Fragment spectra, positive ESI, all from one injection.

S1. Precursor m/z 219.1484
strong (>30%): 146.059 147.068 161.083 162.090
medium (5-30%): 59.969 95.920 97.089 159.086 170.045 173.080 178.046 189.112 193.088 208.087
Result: Tentatively Eseroline, CN1CCC2(C)c3cc(O)ccc3N(C)C12 (C13H18N2O, [M+H]+). RT = 2.7 min

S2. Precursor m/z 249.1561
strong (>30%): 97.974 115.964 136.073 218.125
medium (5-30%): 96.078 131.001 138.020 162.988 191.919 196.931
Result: Composition C12H22N2NaO2+; not identified further. A better scan would help confirm this. Much of the strong signal is not assigned to this ion. RT = 2.6 min

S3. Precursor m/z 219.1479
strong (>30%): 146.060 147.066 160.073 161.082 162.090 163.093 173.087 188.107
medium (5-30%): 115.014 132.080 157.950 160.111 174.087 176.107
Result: Tentatively Eseroline, CN1CCC2(C)c3cc(O)ccc3N(C)C12 (C13H18N2O, [M+H]+). Class: Indoles and derivatives. RT = 2.7 min.
Candidates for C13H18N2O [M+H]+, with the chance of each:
Eseroline, CN1CCC2(C)c3cc(O)ccc3N(C)C12 61%
3,4,8b-trimethyl-2,3a-dihydro-1H-pyrrolo[2,3-b]indol-6-ol, CN1CCC2(C)c3ccc(O)cc3N(C)C12 7%
3,4,8b-trimethyl-2,3a-dihydro-1H-pyrrolo[2,3-b]indol-8-ol, CN1CCC2(C)c3c(O)cccc3N(C)C12 5%
something else 27%
Peak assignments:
m/z 132.080 C9H10N+ loss of C4H9NO
m/z 146.060 C9H8NO+ loss of C4H11N
m/z 160.111 C11H14N+ loss of C2H5NO
m/z 162.090 C10H12NO+ loss of C3H7N
m/z 176.107 C11H14NO+ loss of C2H5N
m/z 188.107 C12H14NO+ loss of CH5N

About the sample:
Instrument: maXis
Sample metadata: extract: methanol; dose: 10 µM; run type: standard
Title: NIH Pharmacologically Active Library
Accession: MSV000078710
